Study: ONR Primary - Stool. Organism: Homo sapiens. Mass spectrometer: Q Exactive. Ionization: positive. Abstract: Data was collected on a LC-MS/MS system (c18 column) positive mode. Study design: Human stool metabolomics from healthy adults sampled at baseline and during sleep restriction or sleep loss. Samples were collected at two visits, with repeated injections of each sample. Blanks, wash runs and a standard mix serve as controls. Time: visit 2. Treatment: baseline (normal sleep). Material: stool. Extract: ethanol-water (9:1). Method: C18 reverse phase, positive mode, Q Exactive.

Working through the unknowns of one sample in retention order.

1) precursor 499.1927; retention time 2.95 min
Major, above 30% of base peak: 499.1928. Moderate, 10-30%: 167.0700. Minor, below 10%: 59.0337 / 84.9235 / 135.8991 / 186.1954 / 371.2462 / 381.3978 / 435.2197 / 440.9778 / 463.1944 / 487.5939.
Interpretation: Ion formula probably C25H32NaO9+. Possibly formed in the source.

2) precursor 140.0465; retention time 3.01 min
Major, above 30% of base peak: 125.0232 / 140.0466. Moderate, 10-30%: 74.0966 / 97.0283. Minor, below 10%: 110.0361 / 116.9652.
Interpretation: Low-mass fragments fit 125.0232 C6H5O3+, 97.0283 C5H5O2+. Tentative formulas, best first: C3H11NO3P+ (50% of fragment height).

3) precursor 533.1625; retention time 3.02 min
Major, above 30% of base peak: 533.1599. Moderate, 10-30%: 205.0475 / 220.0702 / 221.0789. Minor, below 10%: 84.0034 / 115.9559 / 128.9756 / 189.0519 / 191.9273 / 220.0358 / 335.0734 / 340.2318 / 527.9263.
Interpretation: Likely formula C24H30O12 ([M+Na]+, ion C24H30NaO12+).
Peak formulas, by exact mass: m/z 189.0519 C9H10NaO3+ | m/z 205.0475 C9H10NaO4+ | m/z 220.0358 C11H8O5+• | m/z 220.0702 C10H13NaO4+• | m/z 221.0789 C10H14NaO4+ | m/z 335.0734 C14H16NaO8+ | m/z 533.1599 C24H30NaO12+ precursor

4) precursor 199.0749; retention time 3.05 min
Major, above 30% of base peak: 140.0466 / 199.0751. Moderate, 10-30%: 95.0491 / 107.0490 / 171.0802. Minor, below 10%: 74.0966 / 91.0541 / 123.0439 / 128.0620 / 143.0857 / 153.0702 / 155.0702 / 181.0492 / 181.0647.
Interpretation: Ion formula probably C13H11O2+. Another ion of the same compound would help confirm this.

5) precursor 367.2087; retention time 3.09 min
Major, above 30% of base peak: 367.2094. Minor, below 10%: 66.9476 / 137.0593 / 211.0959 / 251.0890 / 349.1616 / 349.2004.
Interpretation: Ion formula C18H32NaO6+; adduct and structure open. This scan alone may not settle the call.

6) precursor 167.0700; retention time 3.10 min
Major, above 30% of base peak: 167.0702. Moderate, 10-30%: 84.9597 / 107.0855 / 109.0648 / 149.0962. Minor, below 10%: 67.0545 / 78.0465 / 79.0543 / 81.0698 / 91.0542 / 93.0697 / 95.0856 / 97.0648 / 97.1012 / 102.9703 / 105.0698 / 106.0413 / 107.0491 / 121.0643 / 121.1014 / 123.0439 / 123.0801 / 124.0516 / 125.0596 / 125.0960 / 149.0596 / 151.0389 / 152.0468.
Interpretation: Ion formula C9H11O3+; adduct and structure open. Possibly formed in the source.
Peak formulas, by exact mass: m/z 67.0545 C5H7+ | m/z 79.0543 C6H7+ | m/z 81.0698 C6H9+ | m/z 91.0542 C7H7+ | m/z 93.0697 C7H9+ | m/z 95.0856 C7H11+ | m/z 97.0648 C6H9O+ | m/z 105.0698 C8H9+ | m/z 107.0491 C7H7O+ | m/z 109.0648 C7H9O+ | m/z 121.0643 C8H9O+ | m/z 123.0439 C7H7O2+ | m/z 123.0801 C8H11O+ | m/z 124.0516 C7H8O2+• | m/z 125.0596 C7H9O2+ | m/z 149.0596 C9H9O2+ | m/z 151.0389 C8H7O3+ | m/z 152.0468 C8H8O3+• | m/z 167.0702 C9H11O3+ precursor

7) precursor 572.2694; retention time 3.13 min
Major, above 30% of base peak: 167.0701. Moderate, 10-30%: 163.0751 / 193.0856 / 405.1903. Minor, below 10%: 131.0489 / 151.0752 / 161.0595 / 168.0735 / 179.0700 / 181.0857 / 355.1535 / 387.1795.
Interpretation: [M+NH4]+ of C27H38O12; a weak lead is Ssioriside, COc1cc(CC(CO)C(COC2OCC(O)C(O)C2O)Cc2cc(OC)c(O)c(OC)c2)cc(OC)c1O or something close to it. Class: Lignan glycosides.
Peak formulas, by exact mass: m/z 131.0489 C9H7O+ | m/z 151.0752 C9H11O2+ | m/z 161.0595 C10H9O2+ | m/z 163.0751 C10H11O2+ | m/z 167.0701 C9H11O3+ | m/z 179.0700 C10H11O3+ | m/z 181.0857 C10H13O3+ | m/z 193.0856 C11H13O3+ | m/z 405.1903 C22H29O7+
Possible structures for C27H38O12 [M+NH4]+ (probability): Ssioriside, COc1cc(CC(CO)C(COC2OCC(O)C(O)C2O)Cc2cc(OC)c(O)c(OC)c2)cc(OC)c1O (69%) | none of these (31%)

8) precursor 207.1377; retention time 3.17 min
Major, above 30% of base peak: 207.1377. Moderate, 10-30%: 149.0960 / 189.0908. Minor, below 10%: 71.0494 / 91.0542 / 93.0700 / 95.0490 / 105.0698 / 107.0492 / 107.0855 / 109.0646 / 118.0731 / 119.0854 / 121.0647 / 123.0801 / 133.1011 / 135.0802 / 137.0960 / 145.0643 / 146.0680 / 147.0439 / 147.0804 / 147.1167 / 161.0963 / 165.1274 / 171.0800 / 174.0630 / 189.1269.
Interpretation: Ion formula C13H19O2+; adduct and structure open.
Peak formulas, by exact mass: m/z 71.0494 C4H7O+ | m/z 91.0542 C7H7+ | m/z 93.0700 C7H9+ | m/z 95.0490 C6H7O+ | m/z 105.0698 C8H9+ | m/z 107.0492 C7H7O+ | m/z 107.0855 C8H11+ | m/z 109.0646 C7H9O+ | m/z 119.0854 C9H11+ | m/z 121.0647 C8H9O+ | m/z 123.0801 C8H11O+ | m/z 133.1011 C10H13+ | m/z 135.0802 C9H11O+ | m/z 137.0960 C9H13O+ | m/z 145.0643 C10H9O+ | m/z 147.0804 C10H11O+ | m/z 147.1167 C11H15+ | m/z 149.0960 C10H13O+ | m/z 161.0963 C11H13O+ | m/z 165.1274 C11H17O+ | m/z 189.1269 C13H17O+ | m/z 207.1377 C13H19O2+ precursor

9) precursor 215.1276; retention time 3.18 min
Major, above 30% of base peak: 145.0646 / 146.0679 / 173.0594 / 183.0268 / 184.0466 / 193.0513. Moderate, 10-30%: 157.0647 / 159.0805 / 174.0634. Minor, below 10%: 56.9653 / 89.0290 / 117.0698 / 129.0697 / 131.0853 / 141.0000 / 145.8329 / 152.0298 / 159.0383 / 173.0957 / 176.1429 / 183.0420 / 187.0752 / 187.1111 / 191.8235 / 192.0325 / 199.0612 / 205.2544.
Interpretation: Ion formula C11H19O4+; adduct and structure open. This scan alone may not settle the call.

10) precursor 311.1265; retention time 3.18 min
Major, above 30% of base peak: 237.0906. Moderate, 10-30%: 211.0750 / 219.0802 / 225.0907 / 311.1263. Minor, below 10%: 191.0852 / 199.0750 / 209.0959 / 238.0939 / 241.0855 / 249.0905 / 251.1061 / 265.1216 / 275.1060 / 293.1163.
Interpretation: Likely formula C19H18O4 ([M+H]+, ion C19H19O4+).
Peak formulas, by exact mass: m/z 191.0852 C15H11+ | m/z 199.0750 C13H11O2+ | m/z 209.0959 C15H13O+ | m/z 211.0750 C14H11O2+ | m/z 219.0802 C16H11O+ | m/z 225.0907 C15H13O2+ | m/z 237.0906 C16H13O2+ | m/z 241.0855 C15H13O3+ | m/z 249.0905 C17H13O2+ | m/z 251.1061 C17H15O2+ | m/z 265.1216 C18H17O2+ | m/z 275.1060 C19H15O2+ | m/z 293.1163 C19H17O3+ | m/z 311.1263 C19H19O4+ precursor
Possible structures for C19H18O4 [M+H]+ (probability): O=C1CCc2ccc(O)c(c2)-c2cc(ccc2O)CCC2OC12 (18%) | O=C1C=CCCc2ccc(O)c(c2)-c2cc(ccc2O)CC1O (7%) | O=C1Cc2ccc(O)c(c2)-c2cc(ccc2O)CCCC2OC12 (5%) | O=C1C=CC(O)Cc2ccc(O)c(c2)-c2cc(ccc2O)CC1 (3%) | none of these (67%)

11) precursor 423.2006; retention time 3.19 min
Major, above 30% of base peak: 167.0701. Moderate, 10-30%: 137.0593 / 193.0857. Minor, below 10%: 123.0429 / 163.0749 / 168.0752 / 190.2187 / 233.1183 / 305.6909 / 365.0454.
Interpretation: Tentatively 5,5'-Dimethoxysecoisolariciresinol, COc1cc(CC(CO)C(CO)Cc2cc(OC)c(O)c(OC)c2)cc(OC)c1O (C22H30O8, [M+H]+).
Peak formulas, by exact mass: m/z 137.0593 C8H9O2+ | m/z 163.0749 C10H11O2+ | m/z 167.0701 C9H11O3+ | m/z 193.0857 C11H13O3+
Possible structures for C22H30O8 [M+H]+ (probability): 5,5'-Dimethoxysecoisolariciresinol, COc1cc(CC(CO)C(CO)Cc2cc(OC)c(O)c(OC)c2)cc(OC)c1O (52%) | COc1cc(CC(O)C(O)CC(O)CCc2cc(OC)c(O)c(OC)c2)ccc1O (4%) | none of these (44%)

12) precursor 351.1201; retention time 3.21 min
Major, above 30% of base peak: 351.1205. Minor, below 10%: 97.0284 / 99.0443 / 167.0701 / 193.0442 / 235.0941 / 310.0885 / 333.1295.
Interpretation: Ion formula probably C19H20NaO5+. Another ion of the same compound would help confirm this.
Peak formulas, by exact mass: m/z 97.0284 C5H5O2+ | m/z 99.0443 C5H7O2+ | m/z 167.0701 C9H11O3+ | m/z 235.0941 C11H16NaO4+ | m/z 351.1205 C19H20NaO5+ precursor

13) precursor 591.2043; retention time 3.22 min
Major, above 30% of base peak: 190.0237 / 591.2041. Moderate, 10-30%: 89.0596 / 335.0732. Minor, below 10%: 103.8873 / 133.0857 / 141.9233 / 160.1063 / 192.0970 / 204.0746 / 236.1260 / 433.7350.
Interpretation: Ion formula probably C27H36NaO13+. This scan alone may not settle the call.
Peak formulas, by exact mass: m/z 89.0596 C4H9O2+ | m/z 133.0857 C6H13O3+ | m/z 190.0237 C8H7NaO4+• | m/z 204.0746 C10H13NaO3+• | m/z 335.0732 C14H16NaO8+ | m/z 591.2041 C27H36NaO13+ precursor

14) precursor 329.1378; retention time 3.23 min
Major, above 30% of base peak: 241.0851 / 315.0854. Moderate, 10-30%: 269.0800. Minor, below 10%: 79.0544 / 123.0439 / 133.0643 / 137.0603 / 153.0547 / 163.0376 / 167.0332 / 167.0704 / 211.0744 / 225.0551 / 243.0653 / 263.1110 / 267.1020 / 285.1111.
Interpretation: Ion formula probably C19H21O5+. Some main peaks are unassigned, so the spectrum may be mixed.

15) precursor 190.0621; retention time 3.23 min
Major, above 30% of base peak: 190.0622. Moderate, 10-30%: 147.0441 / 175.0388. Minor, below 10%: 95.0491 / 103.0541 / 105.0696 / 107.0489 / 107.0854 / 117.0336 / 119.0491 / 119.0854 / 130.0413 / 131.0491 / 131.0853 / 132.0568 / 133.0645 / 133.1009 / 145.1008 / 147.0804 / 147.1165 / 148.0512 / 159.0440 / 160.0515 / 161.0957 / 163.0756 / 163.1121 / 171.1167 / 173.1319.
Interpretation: Reads as calcium adduct ion (CaC5H14N2O3+).
